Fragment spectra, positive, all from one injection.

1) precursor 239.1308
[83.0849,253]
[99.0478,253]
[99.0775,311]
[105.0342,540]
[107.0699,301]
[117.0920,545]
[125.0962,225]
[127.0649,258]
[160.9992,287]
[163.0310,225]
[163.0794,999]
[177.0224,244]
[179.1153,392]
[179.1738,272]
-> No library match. No formula scored well. Small ions: 107.0699 C4H11O3+, 83.0849 C6H11+. Retention 367 s.

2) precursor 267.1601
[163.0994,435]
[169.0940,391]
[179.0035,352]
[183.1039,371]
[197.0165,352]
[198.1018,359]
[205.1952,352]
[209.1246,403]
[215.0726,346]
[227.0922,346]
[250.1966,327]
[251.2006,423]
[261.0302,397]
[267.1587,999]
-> Ion formula probably C15H23O4+. A better scan would help confirm this. Much of the strong signal is not assigned to this ion. Retention 334 s.

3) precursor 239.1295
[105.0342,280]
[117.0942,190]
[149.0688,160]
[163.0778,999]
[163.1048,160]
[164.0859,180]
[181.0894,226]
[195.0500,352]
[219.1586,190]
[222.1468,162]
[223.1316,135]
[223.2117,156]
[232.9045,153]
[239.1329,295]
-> Composition C13H19O4+; not identified further. A better scan would help confirm this. Much of the strong signal is not assigned to this ion. Retention 357 s.

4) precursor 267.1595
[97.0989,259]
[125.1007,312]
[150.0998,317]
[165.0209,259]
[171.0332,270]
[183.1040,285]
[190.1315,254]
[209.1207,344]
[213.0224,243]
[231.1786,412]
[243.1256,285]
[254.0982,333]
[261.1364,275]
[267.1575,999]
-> Composition C15H23O4+; not identified further. A better scan would help confirm this. Much of the strong signal is not assigned to this ion. Retention 320 s.

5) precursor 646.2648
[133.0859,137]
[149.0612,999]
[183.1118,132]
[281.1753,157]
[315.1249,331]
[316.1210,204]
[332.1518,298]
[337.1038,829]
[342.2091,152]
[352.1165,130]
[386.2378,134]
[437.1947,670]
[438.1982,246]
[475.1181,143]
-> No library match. No formula scored well. Small ions: 133.0859 C6H13O3+. Retention 323 s.

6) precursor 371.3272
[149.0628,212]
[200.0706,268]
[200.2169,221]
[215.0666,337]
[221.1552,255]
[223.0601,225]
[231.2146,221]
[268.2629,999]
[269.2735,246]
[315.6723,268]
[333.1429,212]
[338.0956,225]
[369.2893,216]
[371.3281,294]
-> Ion formula probably C21H43N2O3+. Much of the strong signal is not assigned to this ion. Retention 323 s.

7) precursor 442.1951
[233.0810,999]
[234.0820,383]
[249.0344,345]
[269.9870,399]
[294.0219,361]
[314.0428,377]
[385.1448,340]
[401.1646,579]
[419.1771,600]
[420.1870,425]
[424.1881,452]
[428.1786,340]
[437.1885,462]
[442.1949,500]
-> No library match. No formula scored well. Retention 349 s.

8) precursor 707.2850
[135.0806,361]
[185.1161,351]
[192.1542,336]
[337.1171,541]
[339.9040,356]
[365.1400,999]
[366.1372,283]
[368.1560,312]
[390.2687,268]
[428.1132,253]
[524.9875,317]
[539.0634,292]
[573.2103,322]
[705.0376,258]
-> Ion formula probably C40H44NaO10+. This ion alone may not settle the call. Retention 338 s.

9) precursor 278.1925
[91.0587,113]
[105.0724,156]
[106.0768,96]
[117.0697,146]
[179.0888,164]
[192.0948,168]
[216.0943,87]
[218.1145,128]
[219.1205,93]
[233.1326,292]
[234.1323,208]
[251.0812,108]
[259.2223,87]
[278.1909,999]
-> Ion formula probably C20H24N+. A better scan would help confirm this. Retention 329 s.

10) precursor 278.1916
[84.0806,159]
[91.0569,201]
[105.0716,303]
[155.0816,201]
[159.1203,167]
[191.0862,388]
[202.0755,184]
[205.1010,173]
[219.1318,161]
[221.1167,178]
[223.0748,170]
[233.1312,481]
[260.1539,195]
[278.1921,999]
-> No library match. No formula scored well. Retention 363 s.

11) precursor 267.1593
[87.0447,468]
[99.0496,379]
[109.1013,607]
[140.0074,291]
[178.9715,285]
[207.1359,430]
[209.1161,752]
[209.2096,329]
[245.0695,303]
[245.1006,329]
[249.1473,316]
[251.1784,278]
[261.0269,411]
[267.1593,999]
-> Composition C15H23O4+; not identified further. Retention 323 s.

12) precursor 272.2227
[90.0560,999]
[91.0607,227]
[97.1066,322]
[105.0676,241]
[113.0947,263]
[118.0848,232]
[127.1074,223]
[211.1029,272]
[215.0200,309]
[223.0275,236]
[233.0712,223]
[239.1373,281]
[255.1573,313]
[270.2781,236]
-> Ion formula probably C15H30NO3+. Much of the strong signal is not assigned to this ion. Retention 349 s.

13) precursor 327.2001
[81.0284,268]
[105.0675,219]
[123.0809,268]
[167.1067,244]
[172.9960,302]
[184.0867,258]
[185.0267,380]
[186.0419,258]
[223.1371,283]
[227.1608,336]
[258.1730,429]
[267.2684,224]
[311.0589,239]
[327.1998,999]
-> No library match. No formula scored well. Small ions: 123.0809 C8H11O+. Retention 346 s.

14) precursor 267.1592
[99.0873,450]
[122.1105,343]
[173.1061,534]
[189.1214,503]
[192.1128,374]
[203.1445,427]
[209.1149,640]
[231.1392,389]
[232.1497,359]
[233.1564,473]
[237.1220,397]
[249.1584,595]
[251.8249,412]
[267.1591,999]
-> Ion formula probably C15H23O4+. Much of the strong signal is not assigned to this ion. Retention 336 s.

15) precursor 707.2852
[151.1120,245] <C10H15O+>
[333.2119,282]
[337.1136,427] <C13H21O10+>
[349.1884,249]
[350.1870,274] <C23H26O3+•>
[365.1384,999]
[366.1388,763] <C29H18+•>
[384.1621,257]
[451.4596,274]
[453.5316,282]
[475.9596,270]
[545.5762,265]
[575.2485,253]
[657.2267,286]
-> Ion formula probably C40H44NaO10+. This ion alone may not settle the call. Retention 343 s.

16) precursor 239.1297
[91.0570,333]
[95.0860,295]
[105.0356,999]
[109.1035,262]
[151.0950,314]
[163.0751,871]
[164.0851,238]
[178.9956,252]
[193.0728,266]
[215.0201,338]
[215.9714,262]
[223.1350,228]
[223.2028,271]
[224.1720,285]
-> Ion formula probably C13H19O4+. A better scan would help confirm this. Much of the strong signal is not assigned to this ion. Retention 335 s.

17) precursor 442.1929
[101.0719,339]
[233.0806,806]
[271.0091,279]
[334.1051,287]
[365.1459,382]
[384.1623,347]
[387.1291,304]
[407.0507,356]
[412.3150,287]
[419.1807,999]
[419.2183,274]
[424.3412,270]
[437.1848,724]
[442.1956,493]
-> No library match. No formula scored well. Retention 344 s.

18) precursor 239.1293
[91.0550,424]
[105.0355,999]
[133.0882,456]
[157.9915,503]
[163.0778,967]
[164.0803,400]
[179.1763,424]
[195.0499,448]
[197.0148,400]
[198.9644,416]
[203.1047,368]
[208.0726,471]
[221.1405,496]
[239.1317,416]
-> Composition C13H19O4+; not identified further. A better scan would help confirm this. Much of the strong signal is not assigned to this ion. Retention 348 s.

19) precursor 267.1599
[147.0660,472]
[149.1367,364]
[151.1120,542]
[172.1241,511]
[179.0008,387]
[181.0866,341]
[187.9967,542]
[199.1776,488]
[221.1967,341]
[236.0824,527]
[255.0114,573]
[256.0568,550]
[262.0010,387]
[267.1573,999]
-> Ion formula probably C15H23O4+. A better scan would help confirm this. Much of the strong signal is not assigned to this ion. Retention 371 s.

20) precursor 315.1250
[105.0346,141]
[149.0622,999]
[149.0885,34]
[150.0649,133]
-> Ion formula probably C18H19O5+. A better scan would help confirm this. Much of the strong signal is not assigned to this ion. Retention 319 s.

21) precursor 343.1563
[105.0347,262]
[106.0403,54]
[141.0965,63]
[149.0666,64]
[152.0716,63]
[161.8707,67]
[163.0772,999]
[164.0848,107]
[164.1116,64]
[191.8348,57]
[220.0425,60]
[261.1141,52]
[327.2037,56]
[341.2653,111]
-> Ion formula probably C20H23O5+. Much of the strong signal is not assigned to this ion. Retention 325 s.

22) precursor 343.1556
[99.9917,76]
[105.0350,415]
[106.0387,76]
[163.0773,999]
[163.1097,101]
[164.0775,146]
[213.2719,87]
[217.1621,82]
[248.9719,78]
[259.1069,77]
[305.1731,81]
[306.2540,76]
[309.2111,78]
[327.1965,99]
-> Ion formula probably C20H23O5+. Much of the strong signal is not assigned to this ion. Retention 360 s.

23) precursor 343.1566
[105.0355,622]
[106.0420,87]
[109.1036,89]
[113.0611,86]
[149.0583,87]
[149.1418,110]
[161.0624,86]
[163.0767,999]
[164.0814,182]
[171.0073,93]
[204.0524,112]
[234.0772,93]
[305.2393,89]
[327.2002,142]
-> Composition C20H23O5+; not identified further. A better scan would help confirm this. Much of the strong signal is not assigned to this ion. Retention 358 s.

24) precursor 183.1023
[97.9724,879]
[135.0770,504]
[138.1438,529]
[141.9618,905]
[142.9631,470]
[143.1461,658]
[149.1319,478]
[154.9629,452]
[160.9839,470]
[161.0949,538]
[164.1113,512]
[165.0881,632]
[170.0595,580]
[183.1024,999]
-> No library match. No formula scored well. Retention 348 s.

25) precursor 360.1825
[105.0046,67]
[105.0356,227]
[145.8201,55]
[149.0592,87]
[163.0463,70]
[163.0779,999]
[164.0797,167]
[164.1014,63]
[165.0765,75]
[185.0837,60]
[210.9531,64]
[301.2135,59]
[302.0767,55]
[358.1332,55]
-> Composition C20H26NO5+; not identified further. A better scan would help confirm this. Much of the strong signal is not assigned to this ion. Retention 329 s.

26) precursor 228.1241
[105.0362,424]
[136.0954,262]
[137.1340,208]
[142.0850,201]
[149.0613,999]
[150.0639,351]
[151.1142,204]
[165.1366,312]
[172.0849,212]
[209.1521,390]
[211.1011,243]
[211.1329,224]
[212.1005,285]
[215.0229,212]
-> Ion formula probably C11H18NO4+. This spectrum alone may not be enough to confirm it. Much of the strong signal is not assigned to this ion. Retention 349 s.

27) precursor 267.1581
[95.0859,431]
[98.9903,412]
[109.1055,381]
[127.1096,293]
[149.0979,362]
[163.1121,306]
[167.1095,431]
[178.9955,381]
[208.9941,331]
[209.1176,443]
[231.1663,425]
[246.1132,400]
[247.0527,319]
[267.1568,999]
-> Ion formula probably C15H23O4+. A better scan would help confirm this. Much of the strong signal is not assigned to this ion. Retention 372 s.

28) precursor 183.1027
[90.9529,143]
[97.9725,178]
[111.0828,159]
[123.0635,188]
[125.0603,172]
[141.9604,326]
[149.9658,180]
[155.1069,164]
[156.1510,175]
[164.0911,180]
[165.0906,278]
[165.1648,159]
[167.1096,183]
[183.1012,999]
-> Ion formula probably C10H15O3+. A better scan would help confirm this. Much of the strong signal is not assigned to this ion. Retention 336 s.

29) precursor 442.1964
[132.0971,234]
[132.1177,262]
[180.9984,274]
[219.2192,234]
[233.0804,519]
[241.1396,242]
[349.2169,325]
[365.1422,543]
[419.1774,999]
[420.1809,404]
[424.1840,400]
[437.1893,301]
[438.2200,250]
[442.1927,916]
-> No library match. No formula scored well. Precursor loses H2O to 424.1840. Retention 351 s.

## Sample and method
Species: Homo sapiens
Instrument: maXis
Preparation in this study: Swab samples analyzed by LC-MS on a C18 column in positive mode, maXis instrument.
This injection: material: surfboard swab; method: C18 column, positive mode, maXis
Title: Surferbiome London
Tags: surferbiome, american gut
